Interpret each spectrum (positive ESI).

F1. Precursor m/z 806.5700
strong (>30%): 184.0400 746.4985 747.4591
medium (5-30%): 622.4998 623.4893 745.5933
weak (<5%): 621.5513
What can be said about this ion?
Ion formula probably C46H81NO8P+. A better scan would help confirm this. Much of the strong signal is not assigned to this ion. Eluted at 1059 s.

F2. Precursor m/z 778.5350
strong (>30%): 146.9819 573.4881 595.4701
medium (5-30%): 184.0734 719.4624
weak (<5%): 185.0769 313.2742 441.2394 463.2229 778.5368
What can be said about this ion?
Ion formula probably C42H78NNaO8P+. Eluted at 1077 s.
Peak formulas, by exact mass: m/z 778.5368 C42H78NNaO8P+ precursor; m/z 719.4624 C39H69NaO8P+ loss of C3H9N; m/z 573.4881 C37H65O4+; m/z 463.2229 C23H37NaO6P+; m/z 146.9819 C2H5NaO4P+

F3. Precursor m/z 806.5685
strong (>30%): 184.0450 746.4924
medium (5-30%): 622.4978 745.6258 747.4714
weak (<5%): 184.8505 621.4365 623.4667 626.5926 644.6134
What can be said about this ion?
Ion formula probably C46H81NO8P+. A better scan would help confirm this. Eluted at 1080 s.

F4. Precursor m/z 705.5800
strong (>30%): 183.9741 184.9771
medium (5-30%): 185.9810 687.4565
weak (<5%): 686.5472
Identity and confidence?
Ion formula probably C40H82O7P+. A better scan would help confirm this. Much of the strong signal is not assigned to this ion. Eluted at 1100 s.

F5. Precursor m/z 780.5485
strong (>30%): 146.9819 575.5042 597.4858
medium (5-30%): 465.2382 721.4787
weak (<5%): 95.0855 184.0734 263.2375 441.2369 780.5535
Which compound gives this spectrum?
C42H80NNaO8P+; most likely C42H80NO8P as [M+Na]+. No structure assigned. Likely class: Glycerophospholipids. Eluted at 1143 s.
Peak formulas, by exact mass: m/z 780.5535 C42H80NNaO8P+ precursor; m/z 721.4787 C39H71NaO8P+ loss of C3H9N; m/z 575.5042 C37H67O4+; m/z 465.2382 C23H39NaO6P+; m/z 146.9819 C2H5NaO4P+

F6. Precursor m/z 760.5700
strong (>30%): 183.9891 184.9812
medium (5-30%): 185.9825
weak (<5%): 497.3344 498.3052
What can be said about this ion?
Ion formula probably C45H78NO8+. A better scan would help confirm this. Eluted at 1149 s.

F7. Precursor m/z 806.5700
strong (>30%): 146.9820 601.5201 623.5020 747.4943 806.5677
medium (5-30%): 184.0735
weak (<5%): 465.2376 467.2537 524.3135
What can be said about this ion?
Likely the lipid PC 36:3 (C44H82NO8P, [M+Na]+). Eluted at 1162 s.
Peak formulas, by exact mass: m/z 806.5677 C44H82NNaO8P+ precursor; m/z 747.4943 C41H73NaO8P+ loss of C3H9N; m/z 601.5201 C39H69O4+; m/z 146.9820 C2H5NaO4P+

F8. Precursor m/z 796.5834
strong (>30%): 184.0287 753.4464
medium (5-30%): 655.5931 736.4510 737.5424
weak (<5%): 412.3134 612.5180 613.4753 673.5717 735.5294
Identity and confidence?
Ion formula C45H83NO8P+; adduct and structure open. A better scan would help confirm this. Eluted at 1188 s.
Peak formulas, by exact mass: m/z 184.0287 C8H9O3P+•

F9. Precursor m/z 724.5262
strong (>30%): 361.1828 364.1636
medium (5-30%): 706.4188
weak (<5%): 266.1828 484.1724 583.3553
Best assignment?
Ion formula probably C41H75NO7P+. Likely class: Glycerophospholipids. A better scan would help confirm this. Eluted at 1205 s.

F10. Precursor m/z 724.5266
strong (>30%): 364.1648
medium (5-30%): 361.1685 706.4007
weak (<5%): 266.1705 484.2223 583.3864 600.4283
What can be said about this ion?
Ion formula C41H75NO7P+; adduct and structure open. A better scan would help confirm this. Eluted at 1215 s.

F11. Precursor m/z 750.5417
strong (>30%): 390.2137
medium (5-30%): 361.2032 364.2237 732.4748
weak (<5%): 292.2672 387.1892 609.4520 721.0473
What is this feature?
Ion formula probably C43H77NO7P+. A better scan would help confirm this. Eluted at 1224 s.

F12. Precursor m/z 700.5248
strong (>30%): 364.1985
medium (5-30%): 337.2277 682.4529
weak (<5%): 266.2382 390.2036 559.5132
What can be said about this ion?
Ion formula probably C39H75NO7P+. A better scan would help confirm this. Eluted at 1228 s.

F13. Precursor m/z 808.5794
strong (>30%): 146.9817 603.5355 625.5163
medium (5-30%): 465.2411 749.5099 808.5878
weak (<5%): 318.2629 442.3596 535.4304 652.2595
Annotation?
Ion formula probably C44H84NNaO8P+. Eluted at 1254 s.
Peak formulas, by exact mass: m/z 808.5878 C44H84NNaO8P+ precursor; m/z 749.5099 C41H75NaO8P+ loss of C3H9N; m/z 603.5355 C39H71O4+; m/z 146.9817 C2H5NaO4P+

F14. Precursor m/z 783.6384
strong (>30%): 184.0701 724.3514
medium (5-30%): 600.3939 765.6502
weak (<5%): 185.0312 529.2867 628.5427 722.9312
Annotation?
Ion formula probably C45H88N2O6P+. A better scan would help confirm this. Eluted at 1256 s.

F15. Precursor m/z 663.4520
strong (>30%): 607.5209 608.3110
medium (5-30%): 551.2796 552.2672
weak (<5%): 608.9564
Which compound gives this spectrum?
Ion formula C42H64O4P+; adduct and structure open. A better scan would help confirm this. Much of the strong signal is not assigned to this ion. Eluted at 1261 s.

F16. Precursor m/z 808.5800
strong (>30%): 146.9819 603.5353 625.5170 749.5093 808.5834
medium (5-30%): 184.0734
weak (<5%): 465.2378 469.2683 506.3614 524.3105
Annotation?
Ion formula probably C44H84NNaO8P+. Eluted at 1262 s.
Peak formulas, by exact mass: m/z 808.5834 C44H84NNaO8P+ precursor; m/z 749.5093 C41H75NaO8P+ loss of C3H9N; m/z 603.5353 C39H71O4+; m/z 146.9819 C2H5NaO4P+

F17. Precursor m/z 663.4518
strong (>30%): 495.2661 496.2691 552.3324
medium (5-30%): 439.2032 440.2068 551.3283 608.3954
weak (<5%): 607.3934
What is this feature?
Likely Tris(2,4-di-tert-butylphenyl)phosphate, CC(C)(C)c1ccc(OP(=O)(Oc2ccc(C(C)(C)C)cc2C(C)(C)C)Oc2ccc(C(C)(C)C)cc2C(C)(C)C)c(C(C)(C)C)c1 (C42H63O4P, [M+H]+). Eluted at 1268 s.

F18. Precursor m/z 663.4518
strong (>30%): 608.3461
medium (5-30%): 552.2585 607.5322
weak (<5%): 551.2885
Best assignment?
Ion formula C42H64O4P+; adduct and structure open. A better scan would help confirm this. Much of the strong signal is not assigned to this ion. Eluted at 1269 s.

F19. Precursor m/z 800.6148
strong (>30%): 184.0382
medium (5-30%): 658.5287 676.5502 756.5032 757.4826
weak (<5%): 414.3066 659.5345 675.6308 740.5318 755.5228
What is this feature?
Ion formula probably C45H87NO8P+. Eluted at 1284 s.

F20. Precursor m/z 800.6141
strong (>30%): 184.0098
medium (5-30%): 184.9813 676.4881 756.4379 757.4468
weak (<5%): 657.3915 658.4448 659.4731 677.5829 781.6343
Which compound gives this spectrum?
Ion formula probably C45H87NO8P+. Eluted at 1292 s.

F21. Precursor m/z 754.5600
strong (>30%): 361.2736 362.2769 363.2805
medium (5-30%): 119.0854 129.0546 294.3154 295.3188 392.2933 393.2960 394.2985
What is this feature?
By mass alone: 129.0546 C6H9O3+, 119.0854 C9H11+. Eluted at 1308 s.

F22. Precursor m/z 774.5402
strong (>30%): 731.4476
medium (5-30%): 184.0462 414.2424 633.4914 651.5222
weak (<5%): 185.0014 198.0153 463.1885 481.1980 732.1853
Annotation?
Ion formula probably C43H78NNaO7P+. A better scan would help confirm this. Much of the strong signal is not assigned to this ion. Eluted at 1311 s.

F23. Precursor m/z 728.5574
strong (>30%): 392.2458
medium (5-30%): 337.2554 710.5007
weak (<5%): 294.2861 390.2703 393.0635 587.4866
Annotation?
Ion formula probably C41H79NO7P+. A better scan would help confirm this. Eluted at 1322 s.
Peak formulas, by exact mass: m/z 392.2458 C23H37O3P+•

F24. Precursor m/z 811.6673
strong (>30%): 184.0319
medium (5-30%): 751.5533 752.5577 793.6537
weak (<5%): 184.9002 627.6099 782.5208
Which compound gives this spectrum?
Likely the lipid SM 42:3;O2 (C47H91N2O6P, [M+H]+). A better scan would help confirm this. Eluted at 1344 s.

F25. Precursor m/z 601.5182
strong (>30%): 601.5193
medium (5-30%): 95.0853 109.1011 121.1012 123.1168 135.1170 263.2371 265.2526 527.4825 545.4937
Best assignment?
Ion formula probably C39H69O4+. Eluted at 1346 s.
Peak formulas, by exact mass: m/z 601.5193 C39H69O4+ precursor; m/z 545.4937 C36H65O3+ loss of C3H4O; m/z 527.4825 C36H63O2+ loss of C3H6O2; m/z 265.2526 C18H33O+; m/z 263.2371 C18H31O+; m/z 135.1170 C10H15+; m/z 123.1168 C9H15+; m/z 121.1012 C9H13+; m/z 109.1011 C8H13+; m/z 95.0853 C7H11+

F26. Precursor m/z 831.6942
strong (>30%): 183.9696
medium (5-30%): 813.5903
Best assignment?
Ion formula probably C47H96N2O7P+. A better scan would help confirm this. Much of the strong signal is not assigned to this ion. Eluted at 1352 s.

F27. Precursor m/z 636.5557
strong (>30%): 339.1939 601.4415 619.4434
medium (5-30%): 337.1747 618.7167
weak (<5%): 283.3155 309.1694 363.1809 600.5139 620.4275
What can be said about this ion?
Ion formula C39H74NO5+; adduct and structure open. A better scan would help confirm this. Much of the strong signal is not assigned to this ion. Eluted at 1354 s.

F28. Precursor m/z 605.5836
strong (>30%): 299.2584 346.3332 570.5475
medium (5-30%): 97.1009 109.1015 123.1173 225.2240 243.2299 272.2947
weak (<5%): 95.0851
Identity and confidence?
Precursor loses H2O + NH3 to 570.5475. By mass alone: 123.1173 C9H15+, 109.1015 C8H13+, 97.1009 C7H13+. Eluted at 1356 s.

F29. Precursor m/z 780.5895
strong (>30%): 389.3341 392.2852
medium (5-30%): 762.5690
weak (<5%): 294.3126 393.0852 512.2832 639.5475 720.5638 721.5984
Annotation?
Ion formula probably C45H83NO7P+. Eluted at 1361 s.
Peak formulas, by exact mass: m/z 639.5475 C39H76O4P+

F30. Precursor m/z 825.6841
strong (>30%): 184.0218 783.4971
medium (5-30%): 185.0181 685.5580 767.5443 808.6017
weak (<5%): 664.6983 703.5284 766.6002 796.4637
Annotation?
Ion formula probably C48H94N2O6P+. A better scan would help confirm this. Much of the strong signal is not assigned to this ion. Eluted at 1366 s.

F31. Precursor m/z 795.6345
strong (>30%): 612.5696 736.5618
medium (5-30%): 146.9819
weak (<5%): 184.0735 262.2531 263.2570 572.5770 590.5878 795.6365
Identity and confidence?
C44H89N2NaO6P+; most likely C44H89N2O6P as [M+Na]+. No structure assigned. Eluted at 1370 s.
Peak formulas, by exact mass: m/z 795.6365 C44H89N2NaO6P+ precursor; m/z 736.5618 C41H80NNaO6P+ loss of C3H9N; m/z 146.9819 C2H5NaO4P+

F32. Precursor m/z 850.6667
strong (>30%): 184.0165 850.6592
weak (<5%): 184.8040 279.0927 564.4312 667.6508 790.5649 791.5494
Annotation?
A weak lead: PC 42:3, C50H94NO8P, [M+H-H2O]+. A better scan would help confirm this. Eluted at 1372 s.
Peak formulas, by exact mass: m/z 850.6592 C50H93NO7P+ precursor; m/z 184.0165 C7H7NO3P+

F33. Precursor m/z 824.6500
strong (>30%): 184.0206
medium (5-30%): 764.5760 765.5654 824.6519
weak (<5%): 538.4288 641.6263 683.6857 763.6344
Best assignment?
Ion formula probably C48H91NO7P+. A better scan would help confirm this. Much of the strong signal is not assigned to this ion. Eluted at 1375 s.

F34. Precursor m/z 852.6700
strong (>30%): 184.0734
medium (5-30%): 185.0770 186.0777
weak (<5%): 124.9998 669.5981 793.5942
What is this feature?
A weak lead: PC O-42:5, C50H92NO7P, [M+H]+. What was isolated is the M+2 isotope of that ion. Eluted at 1375 s.

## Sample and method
Source: Homo sapiens
Mass spectrometer: LTQ Velos ETD
Sample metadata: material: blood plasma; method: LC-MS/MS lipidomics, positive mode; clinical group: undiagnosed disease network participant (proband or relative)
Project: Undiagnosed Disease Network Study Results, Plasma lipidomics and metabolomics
